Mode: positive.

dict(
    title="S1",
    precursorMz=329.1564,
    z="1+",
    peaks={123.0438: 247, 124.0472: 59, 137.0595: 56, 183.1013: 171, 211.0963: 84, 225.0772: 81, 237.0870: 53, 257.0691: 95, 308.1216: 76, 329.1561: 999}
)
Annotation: Fragments with one fitting formula: 123.0438 C7H7O2+. RT 215 s.

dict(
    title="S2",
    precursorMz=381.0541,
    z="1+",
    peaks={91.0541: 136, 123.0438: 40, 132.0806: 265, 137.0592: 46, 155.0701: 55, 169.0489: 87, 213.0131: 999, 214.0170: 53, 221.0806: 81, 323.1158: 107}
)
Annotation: Fragments with one fitting formula: 155.0701 C8H11O3+, 132.0806 C9H10N+, 91.0541 C7H7+. RT 43 s.

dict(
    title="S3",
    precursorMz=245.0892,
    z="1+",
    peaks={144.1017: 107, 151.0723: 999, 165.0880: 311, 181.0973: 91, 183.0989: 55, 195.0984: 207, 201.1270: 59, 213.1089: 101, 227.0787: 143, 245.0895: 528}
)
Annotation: Formula candidates: C11H14N2NaO3+ (score 0.12, explains 73%). Neutral losses: H2O to 227.0787. RT 30 s.

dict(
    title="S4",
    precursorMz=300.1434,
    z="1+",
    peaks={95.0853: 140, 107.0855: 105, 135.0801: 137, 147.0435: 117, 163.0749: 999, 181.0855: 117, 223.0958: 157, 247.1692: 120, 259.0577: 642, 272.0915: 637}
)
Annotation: Tentative composition C14H22NO6+. Confidence 0.85. RT 248 s.

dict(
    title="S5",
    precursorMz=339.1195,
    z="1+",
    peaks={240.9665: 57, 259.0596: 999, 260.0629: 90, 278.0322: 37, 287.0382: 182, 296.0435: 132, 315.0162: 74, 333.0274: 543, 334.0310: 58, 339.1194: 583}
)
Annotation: Tentative composition C18H20NaO5+. Another ion of the same compound would help confirm this. Confidence 0.67. RT 270 s.

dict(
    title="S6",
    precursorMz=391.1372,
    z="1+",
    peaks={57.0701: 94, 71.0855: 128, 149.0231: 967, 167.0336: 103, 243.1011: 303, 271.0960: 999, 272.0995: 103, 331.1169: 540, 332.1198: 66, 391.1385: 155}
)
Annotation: The ion is C20H23O8+. A better scan would help confirm this. Confidence 0.93. RT 281 s.

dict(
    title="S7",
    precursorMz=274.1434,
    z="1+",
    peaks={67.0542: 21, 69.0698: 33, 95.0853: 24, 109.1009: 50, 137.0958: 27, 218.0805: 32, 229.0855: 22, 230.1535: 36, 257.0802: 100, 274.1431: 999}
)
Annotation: C16H20NO3+; most likely C16H19NO3 as [M+H]+. No structure assigned. Confidence 0.82. RT 307 s.

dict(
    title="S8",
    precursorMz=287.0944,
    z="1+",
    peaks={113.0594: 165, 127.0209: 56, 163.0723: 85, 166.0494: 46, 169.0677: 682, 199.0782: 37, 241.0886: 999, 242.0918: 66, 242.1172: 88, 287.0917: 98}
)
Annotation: Formula candidates: C13H19O5S+ (score 0.26, explains 63%). Neutral losses: CH2O2 to 241.0886. Fragments with one fitting formula: 113.0594 C6H9O2+. RT 262 s.

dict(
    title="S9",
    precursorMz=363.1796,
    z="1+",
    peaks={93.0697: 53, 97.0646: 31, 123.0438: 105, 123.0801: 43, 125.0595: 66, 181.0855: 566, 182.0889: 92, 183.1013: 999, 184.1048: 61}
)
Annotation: C20H27O6+; most likely C20H26O6 as [M+H]+. No structure assigned. Confidence 0.79. RT 154 s.

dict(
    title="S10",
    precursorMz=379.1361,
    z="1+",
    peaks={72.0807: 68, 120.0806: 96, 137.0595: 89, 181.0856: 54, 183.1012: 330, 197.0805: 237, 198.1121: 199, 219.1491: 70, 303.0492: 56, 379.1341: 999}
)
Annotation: Fragments with one fitting formula: 137.0595 C8H9O2+, 120.0806 C8H10N+, 72.0807 C4H10N+. Often a marker: 120.0806 (phenylalanine immonium); isomers are possible. RT 213 s.

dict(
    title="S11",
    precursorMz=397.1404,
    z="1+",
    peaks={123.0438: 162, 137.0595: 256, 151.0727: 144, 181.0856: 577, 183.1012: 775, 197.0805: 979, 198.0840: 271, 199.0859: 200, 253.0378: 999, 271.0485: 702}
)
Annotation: Fragments with one fitting formula: 137.0595 C8H9O2+, 123.0438 C7H7O2+. RT 156 s.

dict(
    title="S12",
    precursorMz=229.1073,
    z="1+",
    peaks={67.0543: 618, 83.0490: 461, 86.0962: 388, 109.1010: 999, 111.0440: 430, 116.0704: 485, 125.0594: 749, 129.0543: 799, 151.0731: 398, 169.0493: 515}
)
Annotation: Neutral losses: C6H10O4 to 83.0490, C6H10O5 to 67.0543. Fragments with one fitting formula: 129.0543 C6H9O3+, 125.0594 C7H9O2+, 109.1010 C8H13+. RT 32 s.

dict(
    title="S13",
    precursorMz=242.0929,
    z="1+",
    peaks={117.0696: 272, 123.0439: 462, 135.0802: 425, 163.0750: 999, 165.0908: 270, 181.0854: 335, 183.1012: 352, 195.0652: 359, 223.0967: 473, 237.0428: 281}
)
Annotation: Fragments with one fitting formula: 135.0802 C9H11O+, 123.0439 C7H7O2+, 117.0696 C9H9+. RT 206 s.

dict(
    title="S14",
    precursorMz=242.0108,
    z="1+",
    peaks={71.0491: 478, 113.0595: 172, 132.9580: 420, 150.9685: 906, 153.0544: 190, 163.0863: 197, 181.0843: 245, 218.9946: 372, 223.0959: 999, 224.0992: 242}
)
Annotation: Not annotated. RT 63 s.

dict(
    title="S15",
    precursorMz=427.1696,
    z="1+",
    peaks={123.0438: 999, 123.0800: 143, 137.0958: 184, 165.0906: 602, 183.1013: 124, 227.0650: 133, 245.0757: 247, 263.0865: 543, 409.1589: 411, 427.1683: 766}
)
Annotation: Tentative composition C19H27N2O9+. Another ion of the same compound would help confirm this. Confidence 0.58. RT 202 s.

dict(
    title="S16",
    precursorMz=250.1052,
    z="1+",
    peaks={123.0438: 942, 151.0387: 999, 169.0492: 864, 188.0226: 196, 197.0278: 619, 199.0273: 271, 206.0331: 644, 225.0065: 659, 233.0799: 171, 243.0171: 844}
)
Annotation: Tentative composition C11H17NNaO4+. A better scan would help confirm this. Much of the strong signal is not assigned to this ion. RT 42 s.

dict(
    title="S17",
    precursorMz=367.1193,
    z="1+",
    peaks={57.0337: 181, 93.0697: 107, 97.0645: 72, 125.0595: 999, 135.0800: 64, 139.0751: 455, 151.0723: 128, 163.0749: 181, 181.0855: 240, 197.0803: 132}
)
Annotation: Formula candidates: C12H24NaO11+ (score 0.12, explains 85%). Fragments with one fitting formula: 125.0595 C7H9O2+, 93.0697 C7H9+, 57.0337 C3H5O+. RT 190 s.

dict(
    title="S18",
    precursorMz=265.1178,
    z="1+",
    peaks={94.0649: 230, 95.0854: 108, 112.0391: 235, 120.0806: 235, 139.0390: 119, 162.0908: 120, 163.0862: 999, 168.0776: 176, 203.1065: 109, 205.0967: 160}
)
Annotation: Tentative composition C13H17N2O4+. Confidence 0.70. RT 149 s.

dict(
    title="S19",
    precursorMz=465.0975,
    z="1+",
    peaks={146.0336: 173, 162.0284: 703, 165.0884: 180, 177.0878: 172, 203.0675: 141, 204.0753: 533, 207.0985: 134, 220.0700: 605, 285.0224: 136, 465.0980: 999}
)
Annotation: Formula candidates: C13H23N4NaO11P+ (score 0.13, explains 100%). RT 231 s.

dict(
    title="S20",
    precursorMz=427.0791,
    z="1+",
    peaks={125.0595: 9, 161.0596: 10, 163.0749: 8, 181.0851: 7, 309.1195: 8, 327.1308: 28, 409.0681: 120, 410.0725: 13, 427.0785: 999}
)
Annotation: Neutral losses: H2O to 409.0681. Fragments with one fitting formula: 125.0595 C7H9O2+. RT 193 s.

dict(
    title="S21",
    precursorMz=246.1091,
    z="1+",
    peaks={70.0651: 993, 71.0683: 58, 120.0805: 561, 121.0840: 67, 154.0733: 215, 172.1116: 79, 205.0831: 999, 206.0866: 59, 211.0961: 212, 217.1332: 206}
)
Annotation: Tentative composition C12H17NNaO3+. Another ion of the same compound would help confirm this. Confidence 0.67. RT 178 s.

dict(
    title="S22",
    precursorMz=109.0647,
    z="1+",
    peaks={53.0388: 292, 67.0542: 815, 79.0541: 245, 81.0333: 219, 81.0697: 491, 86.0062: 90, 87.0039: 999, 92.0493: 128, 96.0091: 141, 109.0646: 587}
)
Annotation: C7H9O+; most likely C7H8O as [M+H]+. No structure assigned. Confidence 0.94. RT 49 s.
Chance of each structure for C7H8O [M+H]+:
- 2-Allylfuran, C=CCc1ccco1 6%
- 3-prop-2-enylfuran, C=CCc1ccoc1 4%
- other 90%

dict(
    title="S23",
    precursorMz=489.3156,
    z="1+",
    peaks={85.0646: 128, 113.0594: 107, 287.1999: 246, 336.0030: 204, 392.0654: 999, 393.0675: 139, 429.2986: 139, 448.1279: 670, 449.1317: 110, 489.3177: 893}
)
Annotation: Tentative composition C27H46NaO6+. A better scan would help confirm this. Much of the strong signal is not assigned to this ion. RT 309 s.

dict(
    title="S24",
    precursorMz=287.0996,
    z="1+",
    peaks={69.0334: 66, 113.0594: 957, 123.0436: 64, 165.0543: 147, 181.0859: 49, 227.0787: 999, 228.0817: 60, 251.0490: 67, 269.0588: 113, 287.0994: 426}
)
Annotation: Main product ions: 227.0787 C11H12N2NaO2+, 181.0859 C10H13O3+, 165.0543 C9H9O3+, 123.0436 C7H7O2+, 113.0594 C6H9O2+, 69.0334 C4H5O+. Tentative composition C13H16N2NaO4+. Confidence 0.59. RT 149 s.

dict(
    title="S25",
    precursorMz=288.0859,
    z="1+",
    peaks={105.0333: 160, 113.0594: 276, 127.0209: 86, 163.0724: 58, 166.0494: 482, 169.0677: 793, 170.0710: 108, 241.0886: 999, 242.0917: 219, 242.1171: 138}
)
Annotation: The ion is C15H14NO5+. A better scan would help confirm this. Much of the strong signal is not assigned to this ion. RT 261 s.

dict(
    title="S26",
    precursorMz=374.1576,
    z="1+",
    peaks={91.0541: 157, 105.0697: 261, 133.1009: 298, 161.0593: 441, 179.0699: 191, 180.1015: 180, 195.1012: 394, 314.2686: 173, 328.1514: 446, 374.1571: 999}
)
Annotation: Tentative composition C18H25NNaO6+. Another ion of the same compound would help confirm this. Confidence 0.83. RT 303 s.

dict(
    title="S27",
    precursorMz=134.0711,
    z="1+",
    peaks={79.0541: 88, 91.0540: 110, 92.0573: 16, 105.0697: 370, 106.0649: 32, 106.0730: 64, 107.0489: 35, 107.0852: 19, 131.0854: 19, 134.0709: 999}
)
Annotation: C7H8N3+; most likely C7H7N3 as [M+H]+. No structure assigned. RT 233 s.

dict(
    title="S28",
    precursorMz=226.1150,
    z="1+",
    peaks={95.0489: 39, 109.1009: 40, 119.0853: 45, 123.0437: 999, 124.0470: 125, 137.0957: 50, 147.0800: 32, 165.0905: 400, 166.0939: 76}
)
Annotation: C12H17O4+; most likely C12H16O4 as [M+H]+. No structure assigned. What was isolated is the M+1 isotope of that ion. Confidence 0.91. RT 250 s.

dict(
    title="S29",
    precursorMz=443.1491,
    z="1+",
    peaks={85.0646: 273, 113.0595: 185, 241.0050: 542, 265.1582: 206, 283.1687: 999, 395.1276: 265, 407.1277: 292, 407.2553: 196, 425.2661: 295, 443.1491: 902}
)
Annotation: Main product ions: 407.1277 C21H25Cl2N2O2+, 395.1276 C20H25Cl2N2O2+, 283.1687 C19H23O2+, 85.0646 C5H9O+. Tentative composition C21H29Cl2N2O4+. Confidence 0.59. RT 275 s.

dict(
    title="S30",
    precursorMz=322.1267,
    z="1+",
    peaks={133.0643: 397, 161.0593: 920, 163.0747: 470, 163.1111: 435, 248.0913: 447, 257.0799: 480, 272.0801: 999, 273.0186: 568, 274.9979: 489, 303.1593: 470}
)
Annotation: Fragments with one fitting formula: 163.1111 C11H15O+. RT 72 s.

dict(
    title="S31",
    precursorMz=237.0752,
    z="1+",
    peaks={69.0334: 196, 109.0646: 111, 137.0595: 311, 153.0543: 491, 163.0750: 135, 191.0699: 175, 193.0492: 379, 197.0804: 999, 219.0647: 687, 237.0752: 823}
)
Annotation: [M+H]+ of C12H12O5; a weak lead is Radicinin, CC=Cc1cc2c(c(=O)o1)C(=O)C(O)C(C)O2 or something close to it. Confidence 0.50. RT 268 s.
Chance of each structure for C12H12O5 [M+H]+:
- Radicinin, CC=Cc1cc2c(c(=O)o1)C(=O)C(O)C(C)O2 46%
- CC=Cc1cc2c(c(=O)o1)C(=O)C(O)(CC)O2 12%
- other 42%

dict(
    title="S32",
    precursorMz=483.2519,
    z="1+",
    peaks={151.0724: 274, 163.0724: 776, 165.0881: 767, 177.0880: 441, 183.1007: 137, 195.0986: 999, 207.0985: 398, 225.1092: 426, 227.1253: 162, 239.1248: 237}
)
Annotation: No annotation. RT 215 s.

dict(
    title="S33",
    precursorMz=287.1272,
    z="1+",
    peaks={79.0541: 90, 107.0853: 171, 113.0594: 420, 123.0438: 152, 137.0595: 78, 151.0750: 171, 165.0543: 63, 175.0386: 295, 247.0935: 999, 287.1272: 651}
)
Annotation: The ion is C17H19O4+. Confidence 0.99. RT 284 s.

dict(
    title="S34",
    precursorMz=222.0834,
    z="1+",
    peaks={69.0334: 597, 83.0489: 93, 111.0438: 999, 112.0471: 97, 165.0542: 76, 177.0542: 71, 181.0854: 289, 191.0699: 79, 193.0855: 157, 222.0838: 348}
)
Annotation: The ion is C12H13O4+. What was isolated is the M+1 isotope of that ion. Confidence 0.96. RT 166 s.

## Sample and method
Organism or sample type: Alternaria
Instrument: Q Exactive
Preparation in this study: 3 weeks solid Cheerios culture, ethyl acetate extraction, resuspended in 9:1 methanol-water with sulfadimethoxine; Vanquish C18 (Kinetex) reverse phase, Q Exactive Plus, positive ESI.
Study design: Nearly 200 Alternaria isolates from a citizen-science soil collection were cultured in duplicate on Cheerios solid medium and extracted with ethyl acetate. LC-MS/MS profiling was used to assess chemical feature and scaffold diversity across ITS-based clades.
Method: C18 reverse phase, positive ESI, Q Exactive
Extract: ethyl acetate
Time: 3 weeks
Material: fungal culture extract
Title: Chemical and Genetic Fungal Diversity
Accession: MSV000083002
